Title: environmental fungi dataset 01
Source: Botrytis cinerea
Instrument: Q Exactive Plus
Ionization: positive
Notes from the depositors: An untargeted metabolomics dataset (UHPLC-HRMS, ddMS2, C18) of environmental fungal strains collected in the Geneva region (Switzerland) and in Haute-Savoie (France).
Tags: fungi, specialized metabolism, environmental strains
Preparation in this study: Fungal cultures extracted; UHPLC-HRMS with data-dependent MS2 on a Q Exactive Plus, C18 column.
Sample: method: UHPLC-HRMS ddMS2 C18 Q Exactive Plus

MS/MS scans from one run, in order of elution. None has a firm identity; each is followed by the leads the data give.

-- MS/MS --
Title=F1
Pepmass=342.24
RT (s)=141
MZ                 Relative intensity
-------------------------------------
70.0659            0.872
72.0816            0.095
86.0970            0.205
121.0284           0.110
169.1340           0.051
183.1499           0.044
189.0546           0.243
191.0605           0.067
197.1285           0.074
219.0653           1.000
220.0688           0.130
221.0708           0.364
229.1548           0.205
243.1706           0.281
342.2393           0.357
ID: By mass alone: 169.1340 C9H17N2O+, 121.0284 C7H5O2+, 86.0970 C5H12N+.

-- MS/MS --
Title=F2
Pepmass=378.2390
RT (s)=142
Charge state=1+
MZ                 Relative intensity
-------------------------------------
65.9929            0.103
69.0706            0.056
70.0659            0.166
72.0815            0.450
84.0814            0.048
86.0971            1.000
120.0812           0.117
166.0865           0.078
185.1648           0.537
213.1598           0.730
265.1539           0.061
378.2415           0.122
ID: By mass alone: 120.0812 C8H10N+, 86.0971 C5H12N+.

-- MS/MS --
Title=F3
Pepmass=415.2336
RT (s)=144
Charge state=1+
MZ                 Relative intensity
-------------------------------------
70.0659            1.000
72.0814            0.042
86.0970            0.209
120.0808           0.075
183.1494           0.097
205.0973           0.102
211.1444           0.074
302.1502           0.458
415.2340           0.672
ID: By mass alone: 120.0808 C8H10N+, 86.0970 C5H12N+.

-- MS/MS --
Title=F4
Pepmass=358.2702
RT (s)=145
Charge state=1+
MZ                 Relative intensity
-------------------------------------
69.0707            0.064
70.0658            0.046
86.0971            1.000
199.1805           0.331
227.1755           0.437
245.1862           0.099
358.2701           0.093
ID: By mass alone: 86.0971 C5H12N+.

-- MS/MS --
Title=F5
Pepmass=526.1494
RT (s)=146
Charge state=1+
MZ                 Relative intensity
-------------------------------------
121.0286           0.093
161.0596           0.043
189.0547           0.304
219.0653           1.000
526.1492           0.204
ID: Not annotated.

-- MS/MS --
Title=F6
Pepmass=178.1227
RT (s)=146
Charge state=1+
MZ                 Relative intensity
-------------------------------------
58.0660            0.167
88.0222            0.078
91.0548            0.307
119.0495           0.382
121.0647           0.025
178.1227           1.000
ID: By mass alone: 121.0647 C8H9O+, 91.0548 C7H7+.

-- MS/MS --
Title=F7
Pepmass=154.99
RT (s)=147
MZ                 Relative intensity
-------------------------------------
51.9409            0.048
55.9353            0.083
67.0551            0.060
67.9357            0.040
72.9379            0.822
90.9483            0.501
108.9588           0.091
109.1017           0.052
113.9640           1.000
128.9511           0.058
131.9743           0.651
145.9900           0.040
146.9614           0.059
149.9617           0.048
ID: Reads as inorganic or metal-containing ion. Estimated probability 0.80.

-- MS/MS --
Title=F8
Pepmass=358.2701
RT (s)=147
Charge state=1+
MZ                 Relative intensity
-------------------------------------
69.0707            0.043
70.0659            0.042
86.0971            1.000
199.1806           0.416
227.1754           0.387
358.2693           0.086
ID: By mass alone: 86.0971 C5H12N+.

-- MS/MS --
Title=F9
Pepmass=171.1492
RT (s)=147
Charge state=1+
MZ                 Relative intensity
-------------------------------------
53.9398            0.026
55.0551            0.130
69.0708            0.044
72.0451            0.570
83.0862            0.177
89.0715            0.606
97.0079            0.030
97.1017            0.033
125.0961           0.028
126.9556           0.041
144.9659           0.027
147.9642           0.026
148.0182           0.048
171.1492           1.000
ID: By mass alone: 97.1017 C7H13+, 89.0715 C3H9N2O+, 83.0862 C6H11+.

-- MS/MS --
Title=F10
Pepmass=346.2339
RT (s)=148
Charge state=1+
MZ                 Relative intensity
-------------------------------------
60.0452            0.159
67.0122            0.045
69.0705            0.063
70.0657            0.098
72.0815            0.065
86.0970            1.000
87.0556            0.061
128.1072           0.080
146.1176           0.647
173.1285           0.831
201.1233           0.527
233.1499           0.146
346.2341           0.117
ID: By mass alone: 173.1285 C8H17N2O2+, 146.1176 C7H16NO2+, 128.1072 C7H14NO+, 87.0556 C3H7N2O+, 86.0970 C5H12N+, 70.0657 C4H8N+, 69.0705 C5H9+.

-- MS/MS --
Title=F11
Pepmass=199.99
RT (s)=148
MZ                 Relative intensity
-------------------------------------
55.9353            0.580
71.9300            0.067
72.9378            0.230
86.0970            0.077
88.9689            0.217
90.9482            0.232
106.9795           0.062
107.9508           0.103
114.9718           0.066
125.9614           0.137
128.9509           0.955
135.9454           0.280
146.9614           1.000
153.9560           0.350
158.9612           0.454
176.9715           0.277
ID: Reads as inorganic or metal-containing ion. Estimated probability 0.80.

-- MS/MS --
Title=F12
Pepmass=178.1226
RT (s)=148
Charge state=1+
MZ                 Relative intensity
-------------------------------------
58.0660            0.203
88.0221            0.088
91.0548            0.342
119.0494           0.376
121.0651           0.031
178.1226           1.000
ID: By mass alone: 121.0651 C8H9O+, 91.0548 C7H7+.

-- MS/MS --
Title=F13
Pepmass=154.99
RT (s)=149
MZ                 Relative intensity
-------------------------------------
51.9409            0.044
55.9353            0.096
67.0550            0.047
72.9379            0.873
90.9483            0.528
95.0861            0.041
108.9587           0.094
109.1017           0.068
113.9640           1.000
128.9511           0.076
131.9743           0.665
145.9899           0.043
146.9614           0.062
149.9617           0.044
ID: Reads as inorganic or metal-containing ion. Estimated probability 0.80.

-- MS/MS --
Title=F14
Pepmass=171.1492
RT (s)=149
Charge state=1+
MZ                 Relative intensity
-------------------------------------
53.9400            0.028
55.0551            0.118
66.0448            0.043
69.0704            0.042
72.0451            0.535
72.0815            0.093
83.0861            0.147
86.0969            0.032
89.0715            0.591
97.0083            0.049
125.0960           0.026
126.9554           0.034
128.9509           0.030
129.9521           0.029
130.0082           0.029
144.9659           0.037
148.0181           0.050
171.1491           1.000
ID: By mass alone: 89.0715 C3H9N2O+, 86.0969 C5H12N+, 83.0861 C6H11+, 69.0704 C5H9+.

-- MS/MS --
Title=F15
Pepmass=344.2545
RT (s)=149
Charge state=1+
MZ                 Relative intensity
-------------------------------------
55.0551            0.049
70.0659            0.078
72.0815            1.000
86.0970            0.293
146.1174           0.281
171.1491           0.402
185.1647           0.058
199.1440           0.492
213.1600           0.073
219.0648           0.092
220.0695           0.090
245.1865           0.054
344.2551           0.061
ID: By mass alone: 171.1491 C9H19N2O+, 86.0970 C5H12N+.

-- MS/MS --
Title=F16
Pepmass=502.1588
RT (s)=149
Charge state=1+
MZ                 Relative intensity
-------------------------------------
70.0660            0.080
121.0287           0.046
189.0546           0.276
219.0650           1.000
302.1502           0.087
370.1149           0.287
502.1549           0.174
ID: Not annotated.

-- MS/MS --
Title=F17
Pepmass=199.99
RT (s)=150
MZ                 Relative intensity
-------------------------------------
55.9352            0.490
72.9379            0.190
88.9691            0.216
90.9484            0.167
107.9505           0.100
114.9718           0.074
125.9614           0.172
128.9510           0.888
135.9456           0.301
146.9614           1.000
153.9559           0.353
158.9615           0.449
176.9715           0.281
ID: Reads as inorganic or metal-containing ion. Estimated probability 0.80.

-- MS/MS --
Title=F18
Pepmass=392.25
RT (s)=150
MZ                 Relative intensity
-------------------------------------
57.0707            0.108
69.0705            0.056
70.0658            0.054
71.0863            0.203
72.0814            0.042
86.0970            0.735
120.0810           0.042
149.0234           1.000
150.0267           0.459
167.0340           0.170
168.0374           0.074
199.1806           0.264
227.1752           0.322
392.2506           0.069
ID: By mass alone: 149.0234 C8H5O3+, 86.0970 C5H12N+.

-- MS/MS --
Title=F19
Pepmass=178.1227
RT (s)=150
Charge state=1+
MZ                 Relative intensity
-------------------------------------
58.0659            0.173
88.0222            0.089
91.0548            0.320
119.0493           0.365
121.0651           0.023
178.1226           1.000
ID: By mass alone: 121.0651 C8H9O+, 91.0548 C7H7+.

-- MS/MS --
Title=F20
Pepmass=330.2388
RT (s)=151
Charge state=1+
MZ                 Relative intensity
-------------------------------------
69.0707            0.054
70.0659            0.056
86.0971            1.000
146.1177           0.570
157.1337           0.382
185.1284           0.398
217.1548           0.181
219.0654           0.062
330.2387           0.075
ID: By mass alone: 157.1337 C8H17N2O+, 146.1177 C7H16NO2+, 86.0971 C5H12N+.

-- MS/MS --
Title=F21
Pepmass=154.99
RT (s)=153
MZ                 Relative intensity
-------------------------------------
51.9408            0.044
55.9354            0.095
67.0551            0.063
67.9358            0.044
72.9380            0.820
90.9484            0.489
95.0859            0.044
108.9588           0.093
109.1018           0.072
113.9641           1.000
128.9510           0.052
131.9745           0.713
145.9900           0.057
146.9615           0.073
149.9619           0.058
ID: Reads as inorganic or metal-containing ion. Estimated probability 0.80.

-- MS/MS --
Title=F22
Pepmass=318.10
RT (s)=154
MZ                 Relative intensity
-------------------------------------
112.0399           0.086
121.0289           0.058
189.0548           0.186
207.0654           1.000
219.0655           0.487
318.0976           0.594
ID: By mass alone: 112.0399 C5H6NO2+.
